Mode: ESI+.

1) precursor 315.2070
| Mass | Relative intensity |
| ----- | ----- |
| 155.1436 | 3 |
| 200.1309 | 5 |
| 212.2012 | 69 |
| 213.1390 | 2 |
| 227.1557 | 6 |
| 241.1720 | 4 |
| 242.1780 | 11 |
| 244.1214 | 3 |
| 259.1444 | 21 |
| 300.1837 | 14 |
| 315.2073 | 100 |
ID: The ion is C19H27N2O2+. This scan alone may not settle the call. Retention time: 432 s.

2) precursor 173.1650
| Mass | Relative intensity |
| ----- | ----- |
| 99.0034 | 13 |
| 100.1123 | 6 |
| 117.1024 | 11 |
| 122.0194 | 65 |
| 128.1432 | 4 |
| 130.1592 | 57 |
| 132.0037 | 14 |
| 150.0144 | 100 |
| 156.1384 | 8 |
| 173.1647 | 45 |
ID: The ion is C9H21N2O+. Some main peaks are unassigned, so the spectrum may be mixed. Retention time: 432 s.

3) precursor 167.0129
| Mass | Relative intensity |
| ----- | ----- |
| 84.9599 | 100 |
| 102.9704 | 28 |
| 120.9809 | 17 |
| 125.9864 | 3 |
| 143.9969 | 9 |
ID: Likely inorganic or metal-containing ion. Retention time: 438 s.

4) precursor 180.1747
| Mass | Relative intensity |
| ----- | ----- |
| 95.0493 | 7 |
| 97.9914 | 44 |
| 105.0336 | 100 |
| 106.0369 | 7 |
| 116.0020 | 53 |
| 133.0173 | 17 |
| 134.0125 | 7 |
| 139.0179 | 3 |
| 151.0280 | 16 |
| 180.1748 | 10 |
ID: The ion is C12H22N+. This scan alone may not settle the call. Some main peaks are unassigned, so the spectrum may be mixed. Retention time: 442 s.

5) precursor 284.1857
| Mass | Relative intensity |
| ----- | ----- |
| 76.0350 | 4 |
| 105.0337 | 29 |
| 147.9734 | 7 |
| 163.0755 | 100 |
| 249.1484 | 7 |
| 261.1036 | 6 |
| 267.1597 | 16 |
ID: Best ion formula, uncertain: C15H26NO4+. Some main peaks are unassigned, so the spectrum may be mixed. Retention time: 443 s.

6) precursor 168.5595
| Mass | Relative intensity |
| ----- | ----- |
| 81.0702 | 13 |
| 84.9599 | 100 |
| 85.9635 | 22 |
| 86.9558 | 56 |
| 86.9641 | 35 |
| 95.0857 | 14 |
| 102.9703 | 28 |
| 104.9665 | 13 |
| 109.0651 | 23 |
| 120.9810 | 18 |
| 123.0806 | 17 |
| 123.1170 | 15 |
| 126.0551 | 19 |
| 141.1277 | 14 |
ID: Likely inorganic or metal-containing ion. This scan alone may not settle the call. Retention time: 444 s.

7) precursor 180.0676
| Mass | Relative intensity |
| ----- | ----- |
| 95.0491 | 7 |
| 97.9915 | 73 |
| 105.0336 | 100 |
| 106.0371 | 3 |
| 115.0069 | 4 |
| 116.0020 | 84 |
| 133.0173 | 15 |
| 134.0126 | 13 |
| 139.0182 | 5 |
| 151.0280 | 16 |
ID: Probably not a sample metabolite as such: calcium adduct ion, CaC6H15NONa+. Retention time: 446 s.

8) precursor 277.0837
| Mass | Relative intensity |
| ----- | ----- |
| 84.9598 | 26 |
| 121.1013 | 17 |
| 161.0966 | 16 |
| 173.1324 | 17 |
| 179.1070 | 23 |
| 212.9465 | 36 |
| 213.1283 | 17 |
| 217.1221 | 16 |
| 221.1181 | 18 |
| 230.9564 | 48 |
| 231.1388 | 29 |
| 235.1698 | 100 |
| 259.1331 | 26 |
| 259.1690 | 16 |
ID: Best ion formula, uncertain: C13H18KO4+. Another ion of the same compound would help confirm this. Retention time: 454 s.

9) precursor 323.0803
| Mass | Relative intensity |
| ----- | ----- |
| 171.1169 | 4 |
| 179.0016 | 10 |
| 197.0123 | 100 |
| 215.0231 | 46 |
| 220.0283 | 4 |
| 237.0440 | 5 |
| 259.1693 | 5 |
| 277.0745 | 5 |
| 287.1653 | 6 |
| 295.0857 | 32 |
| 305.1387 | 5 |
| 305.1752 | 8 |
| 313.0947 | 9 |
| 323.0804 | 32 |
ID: Likely metal adduct ion. Retention time: 456 s.

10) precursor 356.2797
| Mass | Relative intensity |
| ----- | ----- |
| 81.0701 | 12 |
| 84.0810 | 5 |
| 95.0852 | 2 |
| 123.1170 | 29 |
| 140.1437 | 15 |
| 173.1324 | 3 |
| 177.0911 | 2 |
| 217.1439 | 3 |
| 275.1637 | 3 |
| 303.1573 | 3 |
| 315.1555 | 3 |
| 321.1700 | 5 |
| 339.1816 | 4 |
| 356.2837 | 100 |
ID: Candidate ion formulas, none certain: C20H38NO4+ (score 0.71, explains 63%). Under C20H38NO4+: main product ions: 217.1439 C11H21O4+, 177.0911 C11H13O2+, 173.1324 C13H17+, 140.1437 C9H18N+, 123.1170 C9H15+, 95.0852 C7H11+, 84.0810 C5H10N+, 81.0701 C6H9+. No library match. Retention time: 457 s.

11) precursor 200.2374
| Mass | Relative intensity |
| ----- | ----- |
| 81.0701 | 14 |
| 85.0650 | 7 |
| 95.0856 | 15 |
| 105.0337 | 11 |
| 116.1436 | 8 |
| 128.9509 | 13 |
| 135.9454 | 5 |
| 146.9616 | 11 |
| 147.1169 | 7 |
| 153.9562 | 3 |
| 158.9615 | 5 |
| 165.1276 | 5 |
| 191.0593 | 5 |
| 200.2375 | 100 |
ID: Best ion formula, uncertain: C13H30N+. Retention time: 460 s.

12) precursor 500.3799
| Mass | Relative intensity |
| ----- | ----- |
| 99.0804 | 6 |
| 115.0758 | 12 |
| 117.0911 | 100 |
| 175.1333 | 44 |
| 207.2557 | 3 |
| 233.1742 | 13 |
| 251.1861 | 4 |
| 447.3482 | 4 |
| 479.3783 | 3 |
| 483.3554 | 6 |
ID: Likely PPG (8), CC(O)COC(C)COC(C)COC(C)COC(C)COC(C)COC(C)COC(C)CO (C24H50O9, [M+NH4]+). Retention time: 464 s.
Peaks: 99.0804 C6H11O+ | 115.0758 C6H11O2+ | 117.0911 C6H13O2+ | 175.1333 C9H19O3+ | 233.1742 C12H25O4+ | 251.1861 C12H27O5+
Structure candidates for C24H50O9 [M+NH4]+, most likely first: PPG (8), CC(O)COC(C)COC(C)COC(C)COC(C)COC(C)COC(C)COC(C)CO: 0.77 | OCCCOCCCOCCCOCCCOCCCOCCCOCCCOCCCO: 0.05 | CC(O)COC(C)COC(C)COC(C)COCC(C)OCC(C)OCC(C)OCC(C)O: 0.04 | none of these: 0.14

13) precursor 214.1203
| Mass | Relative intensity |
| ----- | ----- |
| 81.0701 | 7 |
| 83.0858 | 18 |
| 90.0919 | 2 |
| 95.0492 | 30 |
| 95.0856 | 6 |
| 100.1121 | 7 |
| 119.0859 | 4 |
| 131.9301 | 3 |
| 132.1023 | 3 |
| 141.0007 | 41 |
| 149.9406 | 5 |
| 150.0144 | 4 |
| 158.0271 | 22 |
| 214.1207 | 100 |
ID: The ion is C12H17NNaO+. Class: Benzene and substituted derivatives. Another ion of the same compound would help confirm this. Retention time: 468 s.
Peaks: 81.0701 C6H9+ | 83.0858 C6H11+ | 90.0919 C4H12NO+ | 95.0492 C6H7O+ | 95.0856 C7H11+ | 100.1121 C6H14N+ | 119.0859 C9H11+ (C3H6NNaO lost) | 214.1207 C12H17NNaO+ precursor

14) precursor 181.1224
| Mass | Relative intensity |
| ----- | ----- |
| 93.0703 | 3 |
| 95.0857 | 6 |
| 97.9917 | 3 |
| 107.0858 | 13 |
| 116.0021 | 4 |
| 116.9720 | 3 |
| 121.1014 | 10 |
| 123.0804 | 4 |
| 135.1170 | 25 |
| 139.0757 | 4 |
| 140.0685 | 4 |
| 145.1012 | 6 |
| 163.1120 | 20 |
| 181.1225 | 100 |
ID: Likely Dihydroactinidiolide, CC1(C)CCCC2(C)OC(=O)C=C12 (C11H16O2, [M+H]+). Class: Benzofurans. Retention time: 471 s.
Peaks: 93.0703 C7H9+ (C4H8O2 lost) | 95.0857 C7H11+ (C4H6O2 lost) | 107.0858 C8H11+ (C3H6O2 lost) | 121.1014 C9H13+ (C2H4O2 lost) | 123.0804 C8H11O+ (C3H6O lost) | 135.1170 C10H15+ (CH2O2 lost) | 139.0757 C8H11O2+ (C3H6 lost) | 145.1012 C11H13+ (2 H2O lost) | 163.1120 C11H15O+ (H2O lost) | 181.1225 C11H17O2+ precursor
Structure candidates for C11H16O2 [M+H]+, most likely first: Dihydroactinidiolide, CC1(C)CCCC2(C)OC(=O)C=C12: 0.82 | none of these: 0.18

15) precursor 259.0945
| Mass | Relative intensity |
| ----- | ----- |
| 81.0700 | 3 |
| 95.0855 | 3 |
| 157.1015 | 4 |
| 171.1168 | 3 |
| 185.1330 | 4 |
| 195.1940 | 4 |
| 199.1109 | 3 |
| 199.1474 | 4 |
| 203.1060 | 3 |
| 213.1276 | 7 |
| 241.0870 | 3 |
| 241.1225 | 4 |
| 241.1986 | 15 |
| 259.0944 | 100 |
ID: C13H16NaO4+; most likely C13H16O4 as [M+Na]+. No structure assigned. Retention time: 488 s.

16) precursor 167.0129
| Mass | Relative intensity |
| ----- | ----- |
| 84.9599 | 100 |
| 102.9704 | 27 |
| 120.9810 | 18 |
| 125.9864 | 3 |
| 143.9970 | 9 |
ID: Likely inorganic or metal-containing ion. Retention time: 488 s.

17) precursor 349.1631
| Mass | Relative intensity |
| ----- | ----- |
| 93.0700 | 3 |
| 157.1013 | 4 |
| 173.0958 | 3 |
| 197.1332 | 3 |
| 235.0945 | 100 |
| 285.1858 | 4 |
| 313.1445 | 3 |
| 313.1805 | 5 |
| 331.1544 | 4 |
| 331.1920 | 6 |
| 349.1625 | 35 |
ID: Best ion formula, uncertain: C17H26NaO6+. Retention time: 490 s.
Peaks: 157.1013 C12H13+ | 235.0945 C11H16NaO4+ | 349.1625 C17H26NaO6+ precursor

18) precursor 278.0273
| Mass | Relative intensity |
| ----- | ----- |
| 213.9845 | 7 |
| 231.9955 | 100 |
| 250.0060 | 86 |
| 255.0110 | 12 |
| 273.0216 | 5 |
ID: Likely metal adduct ion. Retention time: 503 s.

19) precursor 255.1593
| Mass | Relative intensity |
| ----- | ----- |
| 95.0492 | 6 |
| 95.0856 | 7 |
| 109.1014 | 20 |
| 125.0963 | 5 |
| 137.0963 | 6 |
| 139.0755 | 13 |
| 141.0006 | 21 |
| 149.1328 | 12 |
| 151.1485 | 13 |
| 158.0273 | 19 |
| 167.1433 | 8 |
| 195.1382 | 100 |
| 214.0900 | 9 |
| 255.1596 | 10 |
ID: C14H23O4+; most likely C14H22O4 as [M+H]+. No structure assigned. Retention time: 506 s.
Peaks: 95.0492 C6H7O+ | 95.0856 C7H11+ | 109.1014 C8H13+ | 125.0963 C8H13O+ | 137.0963 C9H13O+ | 139.0755 C8H11O2+ | 149.1328 C11H17+ | 151.1485 C11H19+ | 167.1433 C11H19O+ (C3H4O3 lost) | 195.1382 C12H19O2+ (C2H4O2 lost) | 255.1596 C14H23O4+ precursor

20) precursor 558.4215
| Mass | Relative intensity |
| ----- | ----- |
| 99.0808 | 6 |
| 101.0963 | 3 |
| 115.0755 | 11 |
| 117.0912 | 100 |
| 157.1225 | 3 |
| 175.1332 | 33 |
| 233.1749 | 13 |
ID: [M+NH4]+ of C27H56O10; best candidate, uncertain: PPG (9), CC(O)COC(C)COC(C)COC(C)COC(C)COC(C)COC(C)COC(C)COC(C)CO. Class: Organooxygen compounds. Retention time: 508 s.
Peaks: 99.0808 C6H11O+ | 115.0755 C6H11O2+ | 117.0912 C6H13O2+ | 175.1332 C9H19O3+ | 233.1749 C12H25O4+
Structure candidates for C27H56O10 [M+NH4]+, most likely first: PPG (9), CC(O)COC(C)COC(C)COC(C)COC(C)COC(C)COC(C)COC(C)COC(C)CO: 0.66 | none of these: 0.34

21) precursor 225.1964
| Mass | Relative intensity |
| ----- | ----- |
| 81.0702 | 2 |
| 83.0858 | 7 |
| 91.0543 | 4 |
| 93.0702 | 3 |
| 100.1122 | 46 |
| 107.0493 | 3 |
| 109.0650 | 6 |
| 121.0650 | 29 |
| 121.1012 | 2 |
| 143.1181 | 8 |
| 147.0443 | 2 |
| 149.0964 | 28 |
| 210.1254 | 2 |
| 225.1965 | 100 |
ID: Likely Dicyclohexylurea, O=C(NC1CCCCC1)NC1CCCCC1 or a close isomer (C13H24N2O, [M+H]+). Retention time: 510 s.
Peaks: 83.0858 C6H11+ | 91.0543 C7H7+ | 93.0702 C7H9+ | 100.1122 C6H14N+ | 107.0493 C7H7O+ | 109.0650 C7H9O+ | 121.0650 C8H9O+ | 121.1012 C9H13+ | 143.1181 C7H15N2O+ (C6H10 lost) | 225.1965 C13H25N2O+ precursor
Structure candidates for C13H24N2O [M+H]+, most likely first: Dicyclohexylurea, O=C(NC1CCCCC1)NC1CCCCC1: 0.50 | none of these: 0.50

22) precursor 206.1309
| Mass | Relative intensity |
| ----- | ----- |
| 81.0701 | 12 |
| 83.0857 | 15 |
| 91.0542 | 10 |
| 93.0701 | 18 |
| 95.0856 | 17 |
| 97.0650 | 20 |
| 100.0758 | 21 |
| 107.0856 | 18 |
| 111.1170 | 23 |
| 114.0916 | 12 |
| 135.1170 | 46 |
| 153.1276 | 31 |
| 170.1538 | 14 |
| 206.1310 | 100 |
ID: Best ion formula, uncertain: C10H21ClNO+. Retention time: 514 s.
Peaks: 81.0701 C6H9+ | 83.0857 C6H11+ | 93.0701 C7H9+ | 95.0856 C7H11+ | 97.0650 C6H9O+ | 100.0758 C5H10NO+ | 107.0856 C8H11+ (C2H10ClNO lost) | 111.1170 C8H15+ (C2H6ClNO lost) | 114.0916 C6H12NO+ (C4H9Cl lost) | 170.1538 C10H20NO+ (HCl lost) | 206.1310 C10H21ClNO+ precursor

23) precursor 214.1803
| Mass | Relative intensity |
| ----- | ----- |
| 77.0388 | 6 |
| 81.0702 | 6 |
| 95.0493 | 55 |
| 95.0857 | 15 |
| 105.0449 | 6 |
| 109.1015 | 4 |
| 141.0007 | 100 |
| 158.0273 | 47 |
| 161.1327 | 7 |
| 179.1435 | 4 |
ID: The ion is C12H24NO2+. Some main peaks are unassigned, so the spectrum may be mixed. Retention time: 514 s.

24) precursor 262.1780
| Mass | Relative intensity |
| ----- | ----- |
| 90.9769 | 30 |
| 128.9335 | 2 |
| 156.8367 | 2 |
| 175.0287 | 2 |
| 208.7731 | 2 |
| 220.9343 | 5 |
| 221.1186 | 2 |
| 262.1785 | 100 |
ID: Likely inorganic or metal-containing ion. Retention time: 514 s.

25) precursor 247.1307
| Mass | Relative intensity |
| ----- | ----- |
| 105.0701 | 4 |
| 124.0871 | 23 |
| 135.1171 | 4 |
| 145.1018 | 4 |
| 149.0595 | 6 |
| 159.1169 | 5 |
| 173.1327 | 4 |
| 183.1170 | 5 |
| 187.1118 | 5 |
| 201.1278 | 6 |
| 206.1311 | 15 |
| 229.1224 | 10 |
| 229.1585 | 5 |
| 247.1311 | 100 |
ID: C13H20NaO3+; most likely C13H20O3 as [M+Na]+. No structure assigned. Retention time: 515 s.
Peaks: 105.0701 C8H9+ | 135.1171 C10H15+ | 145.1018 C11H13+ | 149.0595 C9H9O2+ (C4H11NaO lost) | 159.1169 C12H15+ (CH5NaO3 lost) | 173.1327 C13H17+ (H3NaO3 lost) | 187.1118 C13H15O+ (H5NaO2 lost) | 206.1311 C13H18O2+• | 247.1311 C13H20NaO3+ precursor

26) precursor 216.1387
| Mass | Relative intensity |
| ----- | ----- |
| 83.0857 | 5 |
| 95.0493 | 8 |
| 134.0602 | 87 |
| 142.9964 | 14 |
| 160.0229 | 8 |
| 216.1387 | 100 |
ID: C14H18NO+; most likely C14H17NO as [M+H]+. No structure assigned. Retention time: 515 s.
Peaks: 83.0857 C6H11+ | 95.0493 C6H7O+ | 134.0602 C8H8NO+ (C6H10 lost) | 216.1387 C14H18NO+ precursor
Structure candidates for C14H17NO [M+H]+, most likely first: 2-cyclohexyl-3H-isoindol-1-one, O=C1c2ccccc2CN1C1CCCCC1: 0.41 | none of these: 0.59

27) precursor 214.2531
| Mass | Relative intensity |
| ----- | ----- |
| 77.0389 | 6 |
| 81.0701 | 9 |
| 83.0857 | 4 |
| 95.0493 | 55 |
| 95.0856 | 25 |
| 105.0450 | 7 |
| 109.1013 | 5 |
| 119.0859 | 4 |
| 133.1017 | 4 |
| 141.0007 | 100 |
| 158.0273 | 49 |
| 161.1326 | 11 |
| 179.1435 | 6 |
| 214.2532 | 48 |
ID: Best ion formula, uncertain: C14H32N+. Some main peaks are unassigned, so the spectrum may be mixed. Retention time: 521 s.

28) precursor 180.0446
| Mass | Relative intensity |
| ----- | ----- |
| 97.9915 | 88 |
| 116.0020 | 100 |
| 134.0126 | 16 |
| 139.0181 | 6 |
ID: Probably not a sample metabolite as such: calcium adduct ion, CaC6H10N3O+. Retention time: 521 s.

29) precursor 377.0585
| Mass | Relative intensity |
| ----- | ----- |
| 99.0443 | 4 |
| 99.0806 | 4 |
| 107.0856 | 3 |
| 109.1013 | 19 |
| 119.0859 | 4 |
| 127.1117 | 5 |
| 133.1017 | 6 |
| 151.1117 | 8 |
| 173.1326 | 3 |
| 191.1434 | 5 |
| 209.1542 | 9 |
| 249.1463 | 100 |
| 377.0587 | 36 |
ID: Low-mass fragments fit 151.1117 C10H15O+, 133.1017 C10H13+, 109.1013 C8H13+. No confident formula. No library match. Retention time: 530 s.

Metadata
Source given for the study: environmental samples
Acquired on: Q Exactive
Study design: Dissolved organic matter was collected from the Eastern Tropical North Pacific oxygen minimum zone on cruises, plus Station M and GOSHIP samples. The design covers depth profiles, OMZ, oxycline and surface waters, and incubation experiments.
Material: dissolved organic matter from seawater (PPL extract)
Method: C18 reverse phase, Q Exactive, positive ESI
Extract: solid phase extraction (PPL), methanol
Project: Lab ETNP 2017 and 2018
